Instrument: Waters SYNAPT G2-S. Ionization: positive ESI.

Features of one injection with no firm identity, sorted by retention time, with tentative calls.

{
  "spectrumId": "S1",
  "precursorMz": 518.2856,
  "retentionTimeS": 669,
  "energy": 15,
  "peakList": [[54.0582, 143], [76.0212, 170, "C2H6NS+"], [84.0442, 230, "C4H6NO+"], [88.0207, 136, "C3H6NS+"], [109.1015, 140, "C8H13+"], [116.0170, 252, "C4H6NOS+"], [117.0719, 215, "C6H13S+"], [124.0190, 183], [130.0480, 218, "C5H8NO3+"], [137.1300, 152], [142.0312, 171, "C6H8NOS+"], [145.8787, 215], [164.0550, 143, "C5H10NO5+"], [179.0425, 374, "C8H7N2O3+"], [185.8420, 295], [211.2000, 152], [211.2058, 309, "C14H27O+"], [215.0451, 171], [217.1532, 143, "C10H21N2O3+"], [233.0673, 283], [236.0584, 230, "C8H14NO5S+"], [239.8996, 261], [240.2523, 308], [268.2107, 218, "C16H30NS+"], [286.2198, 373, "C16H32NOS+"], [314.2140, 277, "C17H32NO2S+"], [334.1815, 149], [345.0365, 137], [350.1441, 134], [371.2243, 271], [371.2338, 1000], [372.2384, 374], [438.2419, 202], [480.7281, 143], [508.1510, 221], [518.2913, 155, "C24H44N3O7S+ (precursor)"]]
}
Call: Best ion formula, uncertain: C24H44N3O7S+. A better scan would help confirm this.
Chance of each structure for C24H43N3O7S [M+H]+: CCCCCCCCCCCCCC(=O)NC(CCC(=O)NC(CS)C(=O)NCC(=O)O)C(=O)O: 0.23 | something else: 0.77

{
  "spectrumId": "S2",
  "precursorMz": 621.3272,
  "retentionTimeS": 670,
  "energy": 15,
  "peakList": [[90.9115, 54], [91.0536, 34], [93.0693, 30], [98.9824, 23], [112.0756, 27], [113.0550, 36], [132.0473, 64, "C5H10NOS+"], [141.0475, 92], [152.1439, 44, "C10H18N+"], [184.0936, 37], [203.0537, 36], [226.1163, 73], [226.1656, 63], [241.1571, 67], [243.1149, 70], [244.1074, 31], [253.1923, 24], [261.1222, 161], [261.1273, 203], [262.1191, 64], [262.1347, 33], [283.0211, 31], [334.2710, 44], [340.2645, 30], [374.0206, 202], [457.7346, 140], [470.1769, 56], [498.8075, 30], [523.3514, 1000, "C29H51N2O4S+ (H3PO4 lost)"], [524.3555, 314], [524.9633, 27], [525.2992, 37], [525.3442, 95], [527.3164, 34], [527.8472, 56], [533.1288, 52]]
}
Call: Tentatively CCCCCC=CCC=CCCCCCCCC(=O)SCCNC(=O)CCNC(=O)C(O)C(C)(C)COP(=O)(O)O or a related isomer (C29H53N2O8PS, [M+H]+). Likely class: Carboxylic acids and derivatives. A better scan would help confirm this.
Chance of each structure for C29H53N2O8PS [M+H]+: CCCCCC=CCC=CCCCCCCCC(=O)SCCNC(=O)CCNC(=O)C(O)C(C)(C)COP(=O)(O)O: 0.63 | something else: 0.37

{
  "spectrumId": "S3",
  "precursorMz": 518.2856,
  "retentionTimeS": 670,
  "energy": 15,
  "peakList": [[76.0216, 715, "C2H6NS+"], [84.0450, 131, "C4H6NO+"], [86.9898, 94, "C3H3OS+"], [116.0185, 234], [122.0955, 144, "C8H12N+"], [130.0487, 160, "C5H8NO3+"], [133.1788, 178], [142.0318, 228, "C6H8NOS+"], [144.0096, 163, "C5H6NO2S+"], [148.9516, 92, "C3HO5S+"], [149.0249, 202], [162.0206, 94, "C5H8NO3S+"], [215.0467, 136], [229.2344, 94], [232.7671, 92], [233.0561, 234], [237.2331, 937, "C15H29N2+"], [286.2162, 472], [308.0889, 168, "C10H18N3O6S+"], [314.0033, 1000], [314.2104, 191, "C17H32NO2S+"], [314.2178, 158], [315.2083, 103, "C16H31N2O2S+"], [315.2224, 118], [344.8492, 92], [347.9683, 176], [359.2946, 92, "C21H43O2S+ (C3HN3O5 lost)"], [371.2350, 857], [372.2343, 273], [391.9343, 136], [416.2655, 108], [443.2471, 178, "C23H39O6S+ (CH5N3O lost)"], [456.7252, 110], [477.1232, 921], [500.2728, 155, "C24H42N3O6S+ (H2O lost)"], [518.2784, 144]]
}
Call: Best ion formula, uncertain: C24H44N3O7S+. A better scan would help confirm this.
Chance of each structure for C24H43N3O7S [M+H]+: CCCCCCCCCCCCCC(=O)NC(CCC(=O)NC(CS)C(=O)NCC(=O)O)C(=O)O: 0.23 | something else: 0.77

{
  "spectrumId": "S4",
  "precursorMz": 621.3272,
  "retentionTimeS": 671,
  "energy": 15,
  "peakList": [[98.9841, 60, "H4O4P+"], [124.0740, 118, "C7H10NO+"], [141.0481, 56], [157.0461, 38], [161.0949, 28], [183.0421, 129], [210.0921, 33], [227.0811, 47], [261.1175, 67], [261.1277, 464], [262.1298, 31], [263.1239, 26], [291.2502, 42, "C16H35O4+"], [316.2606, 42, "C21H34NO+"], [319.8612, 26], [356.8234, 28], [359.1046, 61], [360.0973, 32], [361.0947, 32], [394.7500, 65], [401.8468, 43], [427.7412, 32], [440.9533, 29], [449.7044, 31], [461.2583, 26], [523.3521, 1000, "C29H51N2O4S+ (H3PO4 lost)"], [524.3403, 91, "C29H50NO5S+ (H4NO3P lost)"], [524.3549, 287], [525.3530, 203], [525.3694, 36], [533.0724, 43], [559.2216, 33], [559.2501, 33], [599.9464, 29], [614.7721, 28], [621.3286, 80, "C29H54N2O8PS+ (precursor)"]]
}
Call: Tentatively CCCCCC=CCC=CCCCCCCCC(=O)SCCNC(=O)CCNC(=O)C(O)C(C)(C)COP(=O)(O)O or a related isomer (C29H53N2O8PS, [M+H]+). Likely class: Carboxylic acids and derivatives. A better scan would help confirm this.
Chance of each structure for C29H53N2O8PS [M+H]+: CCCCCC=CCC=CCCCCCCCC(=O)SCCNC(=O)CCNC(=O)C(O)C(C)(C)COP(=O)(O)O: 0.67 | something else: 0.33

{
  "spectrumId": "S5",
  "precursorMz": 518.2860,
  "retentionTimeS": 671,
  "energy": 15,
  "peakList": [[66.8899, 379], [76.0218, 1000, "C2H6NS+"], [77.9272, 150], [80.9091, 165], [84.0428, 204, "C4H6NO+"], [116.0173, 482, "C4H6NOS+"], [129.1239, 208], [142.0296, 406], [148.9305, 141], [162.0191, 220], [164.8594, 241], [179.0524, 293], [183.1991, 174], [199.0551, 250], [207.9854, 272], [227.9836, 379], [233.0504, 244], [259.0695, 275, "C13H11N2O4+"], [279.0074, 266], [286.2133, 254], [286.2259, 151, "C18H28N3+"], [311.1869, 208], [311.2812, 217], [315.2161, 162], [345.3951, 373], [371.2299, 187, "C22H31N2O3+ (C2H13NO4S lost)"], [371.2370, 577], [372.2273, 143], [372.2393, 454], [373.2394, 195], [390.3289, 159], [413.0877, 278], [425.3307, 354], [445.2518, 217], [515.2175, 186], [518.2860, 473, "C24H44N3O7S+ (precursor)"]]
}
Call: Best ion formula, uncertain: C24H44N3O7S+. A better scan would help confirm this.
Chance of each structure for C24H43N3O7S [M+H]+: CCCCCCCCCCCCCC(=O)NC(CCC(=O)NC(CS)C(=O)NCC(=O)O)C(=O)O: 0.23 | something else: 0.77

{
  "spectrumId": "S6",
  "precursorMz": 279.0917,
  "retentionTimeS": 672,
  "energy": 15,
  "peakList": [[95.0043, 43], [106.0652, 73], [113.0574, 29], [115.0524, 29], [121.1020, 43], [128.0621, 110], [129.0713, 62], [130.0714, 32], [136.0562, 25], [152.0618, 62], [152.0956, 34], [156.8874, 34], [157.0982, 42], [165.0671, 28], [170.1000, 45], [170.8666, 37], [171.0307, 36], [172.0396, 26], [172.8652, 32], [173.0464, 39], [173.0519, 85], [179.0841, 51], [183.0373, 51], [192.1746, 53], [201.0457, 1000, "C12H10OP+ (C6H6 lost)"], [201.2088, 40], [202.0397, 43], [202.0490, 176], [235.1440, 57], [250.1659, 45], [279.0933, 623, "C18H16OP+ (precursor)"]]
}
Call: Tentatively Triphenylphosphine oxide, O=P(c1ccccc1)(c1ccccc1)c1ccccc1 (C18H15OP, [M+H]+). Likely class: Benzene and substituted derivatives. A better scan would help confirm this.
Chance of each structure for C18H15OP [M+H]+: Triphenylphosphine oxide, O=P(c1ccccc1)(c1ccccc1)c1ccccc1: 0.57 | something else: 0.43

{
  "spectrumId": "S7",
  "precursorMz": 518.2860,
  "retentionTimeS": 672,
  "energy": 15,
  "peakList": [[67.0544, 114, "C5H7+"], [73.0088, 110], [76.0213, 369, "C2H6NS+"], [78.0644, 127], [84.0440, 180, "C4H6NO+"], [84.9371, 114], [95.0853, 118, "C7H11+"], [116.0159, 197, "C4H6NOS+"], [130.0490, 461, "C5H8NO3+"], [133.0816, 167], [136.9531, 158, "C2HO5S+"], [136.9891, 132, "C3H5O4S+"], [142.0320, 443, "C6H8NOS+"], [162.0193, 290], [170.0234, 259], [179.0485, 685], [181.0647, 114], [193.1977, 198], [233.0567, 459], [233.1708, 127], [234.0622, 154], [256.0986, 145], [263.2562, 141], [268.2124, 141], [268.7153, 110], [275.1167, 193, "C18H15N2O+"], [286.2173, 746], [290.0775, 206, "C10H16N3O5S+"], [326.1726, 132], [371.2241, 269], [371.2366, 1000, "C19H35N2O3S+ (C5H9NO4 lost)"], [389.2436, 259, "C19H37N2O4S+ (C5H7NO3 lost)"], [443.2558, 145, "C22H39N2O5S+ (C2H5NO2 lost)"], [447.4406, 136], [466.6839, 127], [468.5385, 417]]
}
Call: Best ion formula, uncertain: C24H44N3O7S+. A better scan would help confirm this.
Chance of each structure for C24H43N3O7S [M+H]+: CCCCCCCCCCCCCC(=O)NC(CCC(=O)NC(CS)C(=O)NCC(=O)O)C(=O)O: 0.23 | something else: 0.77

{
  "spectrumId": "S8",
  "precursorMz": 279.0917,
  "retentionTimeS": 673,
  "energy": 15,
  "peakList": [[67.0544, 63], [127.0545, 82], [129.1189, 57], [130.0670, 55], [131.0533, 46], [134.1034, 68], [141.0689, 42], [157.0161, 51], [164.8777, 34], [171.0381, 30], [172.0368, 32], [172.8606, 120], [173.0501, 393], [176.1091, 38], [177.9192, 51], [180.0863, 93], [181.0815, 40], [181.1263, 51], [183.0370, 91], [198.0420, 46], [199.0314, 101, "C12H8OP+ (C6H8 lost)"], [201.0437, 1000, "C12H10OP+ (C6H6 lost)"], [201.0496, 360], [202.0489, 594], [203.0516, 84], [209.0932, 51], [222.2401, 42], [228.7531, 93], [236.0699, 49], [236.2074, 32], [238.0553, 53], [241.0700, 32], [261.1604, 82], [279.0935, 406, "C18H16OP+ (precursor)"]]
}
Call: Tentatively Triphenylphosphine oxide, O=P(c1ccccc1)(c1ccccc1)c1ccccc1 (C18H15OP, [M+H]+). Likely class: Benzene and substituted derivatives.
Chance of each structure for C18H15OP [M+H]+: Triphenylphosphine oxide, O=P(c1ccccc1)(c1ccccc1)c1ccccc1: 0.61 | something else: 0.39

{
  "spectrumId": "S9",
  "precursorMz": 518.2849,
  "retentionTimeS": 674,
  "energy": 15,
  "peakList": [[76.0197, 403], [79.0542, 124, "C6H7+"], [95.0853, 112, "C7H11+"], [98.9772, 94], [113.0619, 109], [116.0162, 146, "C4H6NOS+"], [130.0520, 164], [159.1190, 115, "C9H19S+"], [179.0456, 365], [189.1003, 79, "C11H13N2O+"], [211.2064, 176, "C14H27O+"], [227.0428, 82, "C12H7N2O3+"], [227.9903, 97], [233.1161, 122, "C14H17O3+"], [233.1674, 106, "C11H25N2OS+"], [236.0678, 106], [257.0977, 198], [263.1031, 155], [268.2064, 140], [274.9677, 82], [286.2176, 319], [286.2331, 97], [290.0802, 85, "C10H16N3O5S+"], [326.8018, 106], [342.2863, 122], [344.1172, 79, "C15H22NO6S+ (C9H22N2O lost)"], [350.0691, 109], [371.2357, 1000], [372.2310, 142, "C18H34N3O3S+ (C6H10O4 lost)"], [372.2433, 135, "C22H34N3S+ (C2H10O7 lost)"], [384.4517, 255], [419.2220, 131], [425.2414, 86], [438.1550, 100], [511.6141, 258], [515.1847, 106]]
}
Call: Best ion formula, uncertain: C24H44N3O7S+. A better scan would help confirm this.
Chance of each structure for C24H43N3O7S [M+H]+: CCCCCCCCCCCCCC(=O)NC(CCC(=O)NC(CS)C(=O)NCC(=O)O)C(=O)O: 0.23 | something else: 0.77

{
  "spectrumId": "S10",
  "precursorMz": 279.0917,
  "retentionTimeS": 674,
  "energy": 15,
  "peakList": [[95.0056, 24], [95.0851, 24], [121.0991, 29], [122.9993, 29], [128.0631, 52], [129.0665, 49], [134.0957, 36], [143.0663, 78], [147.0375, 93], [147.0776, 42], [152.9073, 41], [153.0703, 31], [165.0883, 88], [170.0297, 73], [171.0357, 24], [172.0368, 28], [173.0498, 193], [183.0365, 47], [184.0397, 42], [195.9199, 26], [199.0221, 42], [201.0451, 1000, "C12H10OP+ (C6H6 lost)"], [202.0470, 110], [203.0848, 101], [208.9419, 31], [213.0369, 42], [216.1381, 44], [225.1359, 65], [230.1045, 45], [241.1814, 78], [274.1692, 60], [279.0928, 655, "C18H16OP+ (precursor)"]]
}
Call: Tentatively Triphenylphosphine oxide, O=P(c1ccccc1)(c1ccccc1)c1ccccc1 (C18H15OP, [M+H]+). Likely class: Benzene and substituted derivatives.
Chance of each structure for C18H15OP [M+H]+: Triphenylphosphine oxide, O=P(c1ccccc1)(c1ccccc1)c1ccccc1: 0.61 | something else: 0.39

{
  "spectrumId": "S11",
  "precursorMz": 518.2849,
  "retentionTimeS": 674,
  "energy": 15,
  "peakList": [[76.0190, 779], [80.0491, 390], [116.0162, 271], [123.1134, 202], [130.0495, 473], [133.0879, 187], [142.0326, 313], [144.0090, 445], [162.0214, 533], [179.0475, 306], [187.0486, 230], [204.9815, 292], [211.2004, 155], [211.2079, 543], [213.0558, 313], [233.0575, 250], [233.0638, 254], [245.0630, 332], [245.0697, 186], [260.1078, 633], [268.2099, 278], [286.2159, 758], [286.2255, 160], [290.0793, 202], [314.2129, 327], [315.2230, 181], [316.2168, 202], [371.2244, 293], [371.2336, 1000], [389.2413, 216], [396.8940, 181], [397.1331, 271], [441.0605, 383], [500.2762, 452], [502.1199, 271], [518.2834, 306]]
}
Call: Mass differences fit H2O to 500.2762, C5H7NO3 to 389.2413.

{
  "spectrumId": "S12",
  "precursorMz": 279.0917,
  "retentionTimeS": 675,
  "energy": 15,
  "peakList": [[87.0979, 170], [91.0536, 45], [95.0038, 40], [98.9840, 87], [105.0699, 45], [106.0649, 49], [110.0935, 83], [122.9970, 38], [123.0436, 83], [129.0693, 91], [140.9827, 59], [153.0715, 172], [156.8641, 69], [171.0339, 184], [171.8671, 30], [173.0475, 58], [173.0546, 21], [183.0350, 45], [185.0408, 53], [186.9993, 43], [189.8750, 32], [196.0855, 40], [197.1543, 40], [199.0344, 55], [201.0442, 1000, "C12H10OP+ (C6H6 lost)"], [201.1971, 32], [202.0430, 40], [202.0492, 182], [208.0925, 65], [209.1301, 47], [215.9930, 140], [232.1207, 65], [243.0122, 36], [250.1164, 53], [279.0904, 723, "C18H16OP+ (precursor)"]]
}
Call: Tentatively Triphenylphosphine oxide, O=P(c1ccccc1)(c1ccccc1)c1ccccc1 (C18H15OP, [M+H]+). Likely class: Benzene and substituted derivatives.
Chance of each structure for C18H15OP [M+H]+: Triphenylphosphine oxide, O=P(c1ccccc1)(c1ccccc1)c1ccccc1: 0.61 | something else: 0.39

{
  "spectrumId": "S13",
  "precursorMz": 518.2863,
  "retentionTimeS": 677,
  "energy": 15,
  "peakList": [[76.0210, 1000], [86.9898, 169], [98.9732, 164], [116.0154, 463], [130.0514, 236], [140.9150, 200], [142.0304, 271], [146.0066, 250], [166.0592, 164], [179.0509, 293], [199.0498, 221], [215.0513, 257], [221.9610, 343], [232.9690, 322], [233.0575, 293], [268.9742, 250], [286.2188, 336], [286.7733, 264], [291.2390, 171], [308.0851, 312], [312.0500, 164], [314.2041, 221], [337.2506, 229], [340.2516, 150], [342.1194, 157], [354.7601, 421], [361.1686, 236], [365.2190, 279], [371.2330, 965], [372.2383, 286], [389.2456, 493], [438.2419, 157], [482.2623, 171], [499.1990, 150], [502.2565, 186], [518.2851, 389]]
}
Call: Mass differences fit 2 H2O to 482.2623, C5H7NO3 to 389.2456.

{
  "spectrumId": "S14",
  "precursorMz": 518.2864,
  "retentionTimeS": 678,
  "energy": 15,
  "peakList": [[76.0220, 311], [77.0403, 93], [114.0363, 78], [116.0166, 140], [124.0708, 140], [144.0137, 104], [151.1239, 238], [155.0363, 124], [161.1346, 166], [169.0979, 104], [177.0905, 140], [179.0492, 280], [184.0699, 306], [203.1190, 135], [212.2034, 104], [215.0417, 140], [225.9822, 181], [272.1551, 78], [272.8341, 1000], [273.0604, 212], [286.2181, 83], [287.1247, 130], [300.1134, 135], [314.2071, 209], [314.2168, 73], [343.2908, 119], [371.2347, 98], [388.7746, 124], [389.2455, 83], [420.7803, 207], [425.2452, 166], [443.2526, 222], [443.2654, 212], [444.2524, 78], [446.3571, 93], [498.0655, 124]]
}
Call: Mass differences fit C2H5NO2 to 443.2526.

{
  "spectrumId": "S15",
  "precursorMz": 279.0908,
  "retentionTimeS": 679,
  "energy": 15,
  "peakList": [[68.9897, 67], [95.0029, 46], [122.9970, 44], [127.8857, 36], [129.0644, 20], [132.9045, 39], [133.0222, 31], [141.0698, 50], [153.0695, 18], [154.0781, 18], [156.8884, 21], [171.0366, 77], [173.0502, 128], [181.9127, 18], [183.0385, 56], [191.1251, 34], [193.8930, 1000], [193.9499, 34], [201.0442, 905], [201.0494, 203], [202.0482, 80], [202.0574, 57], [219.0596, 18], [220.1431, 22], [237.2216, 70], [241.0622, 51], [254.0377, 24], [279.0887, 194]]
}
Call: Best ion formula, uncertain: C18H16OP+.

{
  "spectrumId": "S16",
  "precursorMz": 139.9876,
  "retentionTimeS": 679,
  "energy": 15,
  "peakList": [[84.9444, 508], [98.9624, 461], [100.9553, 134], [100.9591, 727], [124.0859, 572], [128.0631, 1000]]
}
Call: Likely inorganic or metal-containing ion.
